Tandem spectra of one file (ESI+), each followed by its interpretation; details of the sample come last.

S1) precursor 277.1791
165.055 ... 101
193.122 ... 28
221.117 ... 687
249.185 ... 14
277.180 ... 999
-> Ion C17H25O3+, likely [M+H]+ of C17H24O3; structure open. It comes off at 4.7 min.
Peak assignments: 277.180: C17H25O3+ (precursor); 221.117: C13H17O3+ (C4H8 lost); 193.122: C12H17O2+ (C5H8O lost); 165.055: C9H9O3+

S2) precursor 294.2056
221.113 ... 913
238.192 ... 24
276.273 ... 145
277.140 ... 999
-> Best ion formula, uncertain: C17H28NO3+. Some main peaks are unassigned, so the spectrum may be mixed. It comes off at 4.8 min.

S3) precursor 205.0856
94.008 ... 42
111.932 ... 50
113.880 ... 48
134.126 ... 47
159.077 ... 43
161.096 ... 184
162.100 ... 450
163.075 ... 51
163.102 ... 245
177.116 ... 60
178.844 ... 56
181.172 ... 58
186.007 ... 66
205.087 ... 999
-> The ion is C12H13O3+. This scan alone may not settle the call. It comes off at 4.9 min.

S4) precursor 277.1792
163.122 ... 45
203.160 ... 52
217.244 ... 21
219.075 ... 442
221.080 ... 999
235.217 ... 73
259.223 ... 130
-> The ion is C17H25O3+. This scan alone may not settle the call. Some main peaks are unassigned, so the spectrum may be mixed. It comes off at 5.3 min.

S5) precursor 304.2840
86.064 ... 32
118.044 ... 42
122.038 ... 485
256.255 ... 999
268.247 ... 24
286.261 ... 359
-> Best ion formula, uncertain: C17H38NO3+. This scan alone may not settle the call. Some main peaks are unassigned, so the spectrum may be mixed. It comes off at 5.8 min.

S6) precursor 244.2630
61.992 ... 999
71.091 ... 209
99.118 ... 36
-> The ion is C15H34NO+. Some main peaks are unassigned, so the spectrum may be mixed. It comes off at 6.0 min.

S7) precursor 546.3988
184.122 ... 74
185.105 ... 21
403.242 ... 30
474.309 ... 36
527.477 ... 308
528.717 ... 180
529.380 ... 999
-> The ion is C29H56NO8+. This scan alone may not settle the call. It comes off at 6.6 min.

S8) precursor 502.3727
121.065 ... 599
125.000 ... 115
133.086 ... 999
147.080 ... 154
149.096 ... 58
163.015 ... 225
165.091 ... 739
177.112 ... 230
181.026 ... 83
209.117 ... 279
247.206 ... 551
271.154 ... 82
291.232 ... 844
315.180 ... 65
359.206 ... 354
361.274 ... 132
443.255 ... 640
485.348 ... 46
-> Tentatively CCCCCCCCCc1ccc(OCCOCCOCCOCCOCCOCCO)cc1 (C27H48O7, [M+NH4]+). It comes off at 6.7 min.
Possible structures for C27H48O7 [M+NH4]+ (probability): CCCCCCCCCc1ccc(OCCOCCOCCOCCOCCOCCO)cc1 (0.51); something else (0.49)
Peak assignments: 485.348: C27H49O7+ (NH3 lost); 359.206: C18H31O7+; 315.180: C16H27O6+; 271.154: C14H23O5+; 247.206: C17H27O+; 209.117: C12H17O3+; 165.091: C10H13O2+; 149.096: C10H13O+; 147.080: C10H11O+; 121.065: C8H9O+

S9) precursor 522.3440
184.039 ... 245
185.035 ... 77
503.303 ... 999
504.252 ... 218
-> Best ion formula, uncertain: C26H51NO7P+. What was isolated is the M+2 isotope of that ion. It comes off at 6.8 min.

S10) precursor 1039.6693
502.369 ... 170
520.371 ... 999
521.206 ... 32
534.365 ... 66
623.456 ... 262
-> Best ion formula, uncertain: C52H101N2O14P2+. This scan alone may not settle the call. Some main peaks are unassigned, so the spectrum may be mixed. It comes off at 6.8 min.

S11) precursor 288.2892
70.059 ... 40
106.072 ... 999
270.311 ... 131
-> The ion is C17H38NO2+. Some main peaks are unassigned, so the spectrum may be mixed. It comes off at 7.1 min.

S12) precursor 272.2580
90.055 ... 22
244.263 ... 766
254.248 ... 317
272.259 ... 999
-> Ion C16H34NO2+, likely [M+H]+ of C16H33NO2; structure open. It comes off at 7.1 min.
Peak assignments: 272.259: C16H34NO2+ (precursor); 254.248: C16H32NO+ (H2O lost); 244.263: C15H34NO+ (CO lost)

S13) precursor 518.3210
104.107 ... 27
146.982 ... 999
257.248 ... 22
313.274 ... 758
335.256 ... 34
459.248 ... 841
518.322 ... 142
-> A weak lead: LPC 16:0, C24H50NO7P, [M+Na]+. It comes off at 7.1 min.
Peak assignments: 518.322: C24H50NNaO7P+ (precursor); 459.248: C21H41NaO7P+ (C3H9N lost); 313.274: C19H37O3+; 146.982: C2H5NaO4P+

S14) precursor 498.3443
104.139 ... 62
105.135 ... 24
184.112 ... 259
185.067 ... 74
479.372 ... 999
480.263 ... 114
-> Best ion formula, uncertain: C24H51NO7P+. What was isolated is the M+2 isotope of that ion. It comes off at 7.4 min.

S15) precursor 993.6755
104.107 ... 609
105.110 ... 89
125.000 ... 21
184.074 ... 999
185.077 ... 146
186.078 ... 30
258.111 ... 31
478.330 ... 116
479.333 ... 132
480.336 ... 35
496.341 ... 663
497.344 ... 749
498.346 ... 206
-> Best ion formula, uncertain: C48H101N2O14P2+. What was isolated is the M+2 isotope of that ion. It comes off at 7.4 min.

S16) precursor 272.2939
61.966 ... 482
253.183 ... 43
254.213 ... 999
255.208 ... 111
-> Best ion formula, uncertain: C17H38NO+. This scan alone may not settle the call. Some main peaks are unassigned, so the spectrum may be mixed. It comes off at 7.4 min.

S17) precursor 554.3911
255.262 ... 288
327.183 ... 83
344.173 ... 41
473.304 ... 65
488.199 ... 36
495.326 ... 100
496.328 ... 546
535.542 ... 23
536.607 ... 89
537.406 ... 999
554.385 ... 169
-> Best ion formula, uncertain: C26H57N3O7P+. This scan alone may not settle the call. Some main peaks are unassigned, so the spectrum may be mixed. It comes off at 7.6 min.

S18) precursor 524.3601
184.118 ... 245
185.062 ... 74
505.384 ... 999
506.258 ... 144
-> Best ion formula, uncertain: C26H53NO7P+. What was isolated is the M+2 isotope of that ion. It comes off at 7.6 min.

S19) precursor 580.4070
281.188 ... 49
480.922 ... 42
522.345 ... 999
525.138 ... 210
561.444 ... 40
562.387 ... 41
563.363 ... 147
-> Best ion formula, uncertain: C28H59N3O7P+. This scan alone may not settle the call. It comes off at 7.7 min.

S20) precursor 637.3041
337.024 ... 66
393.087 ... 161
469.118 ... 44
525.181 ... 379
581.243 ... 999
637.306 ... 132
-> Precursor loses C4H8 to 581.243. Formula candidates: C29H49O15+ 0.83. If right, neutral C29H48O15, [M+H]+. If C29H49O15+: fragment formulas: 581.243 C25H41O15+, 525.181 C21H33O15+, 469.118 C17H25O15+, 393.087 C11H21O15+, 337.024 C7H13O15+. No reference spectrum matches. It comes off at 7.8 min.

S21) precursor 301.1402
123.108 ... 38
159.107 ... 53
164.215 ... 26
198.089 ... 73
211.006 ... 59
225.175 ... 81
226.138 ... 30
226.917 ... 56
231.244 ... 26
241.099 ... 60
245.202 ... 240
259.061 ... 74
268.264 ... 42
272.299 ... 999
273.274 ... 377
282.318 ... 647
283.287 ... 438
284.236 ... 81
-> Best ion formula, uncertain: C16H22NaO4+. Another ion of the same compound would help confirm this. Some main peaks are unassigned, so the spectrum may be mixed. It comes off at 8.0 min.

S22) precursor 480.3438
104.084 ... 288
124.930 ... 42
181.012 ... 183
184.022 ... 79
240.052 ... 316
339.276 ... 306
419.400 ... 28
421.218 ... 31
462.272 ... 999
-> Best ion formula, uncertain: C24H51NO6P+. This scan alone may not settle the call. It comes off at 8.0 min.

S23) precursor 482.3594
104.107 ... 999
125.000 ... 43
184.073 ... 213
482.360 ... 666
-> Probably LPC O-16:0, C24H52NO6P, as [M+H]+. It comes off at 8.1 min.
Peak assignments: 482.360: C24H53NO6P+ (precursor); 184.073: C5H15NO4P+; 125.000: C2H6O4P+; 104.107: C5H14NO+

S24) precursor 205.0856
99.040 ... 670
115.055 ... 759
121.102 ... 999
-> The ion is C12H13O3+. This scan alone may not settle the call. It comes off at 8.1 min.

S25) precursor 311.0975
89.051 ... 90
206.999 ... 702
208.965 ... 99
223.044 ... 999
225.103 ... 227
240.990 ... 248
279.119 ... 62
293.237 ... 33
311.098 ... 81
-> Likely siloxane background ion. This scan alone may not settle the call. It comes off at 8.2 min.

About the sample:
Organism: Homo sapiens
This injection: material: plasma; method: LC-MS positive mode, Orbitrap Velos, CSH column; extract: modified Folch chloroform/methanol
Study: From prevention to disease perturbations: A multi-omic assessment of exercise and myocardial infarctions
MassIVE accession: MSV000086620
